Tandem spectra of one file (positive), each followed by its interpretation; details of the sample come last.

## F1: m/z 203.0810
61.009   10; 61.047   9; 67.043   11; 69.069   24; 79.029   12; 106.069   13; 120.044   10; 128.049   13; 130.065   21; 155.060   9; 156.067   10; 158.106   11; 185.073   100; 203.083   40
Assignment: Tentative composition C11H11N2O2+. It comes off at 14.9 min.

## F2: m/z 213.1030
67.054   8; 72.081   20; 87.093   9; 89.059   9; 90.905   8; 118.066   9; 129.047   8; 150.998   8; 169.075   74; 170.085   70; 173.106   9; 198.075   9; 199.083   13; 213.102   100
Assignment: Ion formula C13H13N2O+; adduct and structure open. This scan alone may not settle the call. It comes off at 14.9 min.

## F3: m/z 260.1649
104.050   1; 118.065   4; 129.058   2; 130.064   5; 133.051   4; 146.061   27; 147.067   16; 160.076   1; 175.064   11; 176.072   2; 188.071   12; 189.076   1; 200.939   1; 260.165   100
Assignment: Likely 2-heptyl-3-hydroxy-4(1H)-Quinolone, CCCCCCCc1nc2ccccc2c(O)c1O (C16H21NO2, [M+H]+). Likely class: Quinolines and derivatives. It comes off at 14.9 min.
Fragment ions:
260.165 C16H22NO2+ (precursor)
188.071 C11H10NO2+ (C5H12 lost)
176.072 C10H10NO2+ (C6H12 lost)
175.064 C10H9NO2+•
160.076 C10H10NO+ (C6H12O lost)
147.067 C9H9NO+•
146.061 C9H8NO+ (C7H14O lost)
130.064 C9H8N+ (C7H14O2 lost)
118.065 C8H8N+ (C8H14O2 lost)
104.050 C7H6N+ (C9H16O2 lost)
Chance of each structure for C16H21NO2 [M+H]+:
2-heptyl-3-hydroxy-4(1H)-Quinolone, CCCCCCCc1nc2ccccc2c(O)c1O (0.70)
not listed (0.30)

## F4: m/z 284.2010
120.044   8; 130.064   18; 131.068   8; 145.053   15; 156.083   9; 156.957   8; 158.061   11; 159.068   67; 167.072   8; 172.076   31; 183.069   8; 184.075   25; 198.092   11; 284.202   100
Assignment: Candidate ion formulas, none certain: C19H26NO+ (score 0.76, explains 46%). Top candidate: [M+H]+ of C19H25NO. Assuming C19H26NO+: main product ions: 198.092 C13H12NO+, 184.075 C12H10NO+, 172.076 C11H10NO+, 158.061 C10H8NO+, 120.044 C7H6NO+. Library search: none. It comes off at 14.9 min.

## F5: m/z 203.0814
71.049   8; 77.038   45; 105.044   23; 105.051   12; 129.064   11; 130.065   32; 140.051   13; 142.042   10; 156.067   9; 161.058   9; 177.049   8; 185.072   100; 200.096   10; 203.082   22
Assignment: Likely Vasicinone, O=c1c2ccccc2nc2n1CCC2O (C11H10N2O2, [M+H]+). Likely class: Diazanaphthalenes. It comes off at 14.9 min.
Fragment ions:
203.082 C11H11N2O2+ (precursor)
185.072 C11H9N2O+ (H2O lost)
130.065 C9H8N+ (C2H3NO2 lost)
77.038 C6H5+ phenyl
71.049 C4H7O+ (C7H4N2O lost)
Chance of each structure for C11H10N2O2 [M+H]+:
Vasicinone, O=c1c2ccccc2nc2n1CCC2O (0.84)
not listed (0.16)

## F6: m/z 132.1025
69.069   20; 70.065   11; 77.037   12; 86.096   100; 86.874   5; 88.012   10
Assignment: Tentatively Isoleucine, CCC(C)C(N)C(=O)O or a related isomer (C6H13NO2, [M+H]+). Likely class: Carboxylic acids and derivatives. It comes off at 14.9 min.
Fragment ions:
86.096 C5H12N+ (CH2O2 lost)
70.065 C4H8N+ (C2H6O2 lost)
69.069 C5H9+ (CH5NO2 lost)
Chance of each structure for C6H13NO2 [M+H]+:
Isoleucine, CCC(C)C(N)C(=O)O (0.55)
not listed (0.45)

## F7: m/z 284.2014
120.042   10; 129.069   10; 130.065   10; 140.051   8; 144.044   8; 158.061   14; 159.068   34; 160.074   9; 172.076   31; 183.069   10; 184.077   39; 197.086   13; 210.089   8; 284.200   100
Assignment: No confident formula. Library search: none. It comes off at 14.9 min.

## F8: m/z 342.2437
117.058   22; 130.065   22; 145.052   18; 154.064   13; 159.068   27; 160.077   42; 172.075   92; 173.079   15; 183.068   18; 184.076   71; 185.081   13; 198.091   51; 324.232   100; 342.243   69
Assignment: Candidate ion formulas, none certain: C22H32NO2+ (score 0.84, explains 58%). Top candidate: [M+H]+ of C22H31NO2. Assuming C22H32NO2+: main product ions: 324.232 C22H30NO+, 198.091 C13H12NO+, 184.076 C12H10NO+, 172.075 C11H10NO+, 160.077 C10H10NO+, 130.065 C9H8N+. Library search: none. It comes off at 14.9 min.

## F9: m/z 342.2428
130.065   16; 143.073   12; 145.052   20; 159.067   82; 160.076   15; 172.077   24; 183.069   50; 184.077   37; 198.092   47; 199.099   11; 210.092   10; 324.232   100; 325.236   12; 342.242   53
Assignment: Mass differences fit H2O to 324.232. Low-mass fragments fit 130.065 C9H8N+. Often a marker: 130.065 (indole methylene); isomers are possible. No confident formula. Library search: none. It comes off at 14.9 min.

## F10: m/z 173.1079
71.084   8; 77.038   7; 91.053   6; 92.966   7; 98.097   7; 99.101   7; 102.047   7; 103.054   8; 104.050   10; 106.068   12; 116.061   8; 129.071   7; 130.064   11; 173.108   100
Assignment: Ion formula C11H13N2+; adduct and structure open. This scan alone may not settle the call. It comes off at 14.9 min.

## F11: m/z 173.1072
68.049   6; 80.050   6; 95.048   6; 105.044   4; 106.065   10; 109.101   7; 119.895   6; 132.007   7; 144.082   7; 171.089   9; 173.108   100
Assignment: Ion formula C11H13N2+; adduct and structure open. It comes off at 14.9 min.

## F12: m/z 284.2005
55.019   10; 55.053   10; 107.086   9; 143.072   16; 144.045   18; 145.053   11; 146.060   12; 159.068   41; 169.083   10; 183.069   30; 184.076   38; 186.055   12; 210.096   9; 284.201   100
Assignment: Low-mass fragments fit 107.086 C8H11+. No confident formula. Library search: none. It comes off at 14.9 min.

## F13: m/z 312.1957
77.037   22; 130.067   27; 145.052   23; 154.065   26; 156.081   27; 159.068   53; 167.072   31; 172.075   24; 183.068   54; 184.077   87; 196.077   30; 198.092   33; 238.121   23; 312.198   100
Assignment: Candidate ion formulas, none certain: C20H26NO2+ (score 0.93, explains 59%). Top candidate: [M+H]+ of C20H25NO2. Assuming C20H26NO2+: fragments: 198.092 C13H12NO+, 196.077 C13H10NO+, 184.077 C12H10NO+, 172.075 C11H10NO+, 156.081 C11H10N+, 154.065 C11H8N+. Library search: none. It comes off at 14.9 min.

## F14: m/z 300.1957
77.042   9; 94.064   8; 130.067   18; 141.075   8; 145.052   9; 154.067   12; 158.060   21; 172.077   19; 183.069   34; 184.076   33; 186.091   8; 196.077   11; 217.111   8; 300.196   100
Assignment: Candidate ion formulas, none certain: C19H26NO2+ (score 0.88, explains 33%). Top candidate: [M+H]+ of C19H25NO2. Assuming C19H26NO2+: assigned ions: 186.091 C12H12NO+, 184.076 C12H10NO+, 172.077 C11H10NO+, 158.060 C10H8NO+, 94.064 C6H8N+. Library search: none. It comes off at 14.9 min.

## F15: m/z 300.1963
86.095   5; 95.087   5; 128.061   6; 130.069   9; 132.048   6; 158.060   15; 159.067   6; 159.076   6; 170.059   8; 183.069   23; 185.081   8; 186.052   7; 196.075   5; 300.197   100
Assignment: Ion formula C19H26NO2+; adduct and structure open. This scan alone may not settle the call. It comes off at 14.9 min.

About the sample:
Organism: Pseudomonas aeruginosa
Acquired on: timsTOF Pro
Preparation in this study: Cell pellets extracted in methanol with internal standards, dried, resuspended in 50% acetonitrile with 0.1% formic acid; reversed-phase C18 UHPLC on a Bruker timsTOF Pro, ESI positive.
Material: bacterial cell pellet
Time: grown to OD600 about 2
Extract: methanol
Medium: LB medium
Strain: isolate MHH17704
Method: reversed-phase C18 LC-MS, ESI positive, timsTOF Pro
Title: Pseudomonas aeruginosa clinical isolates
Tags: Pseudomonas aeruginosa
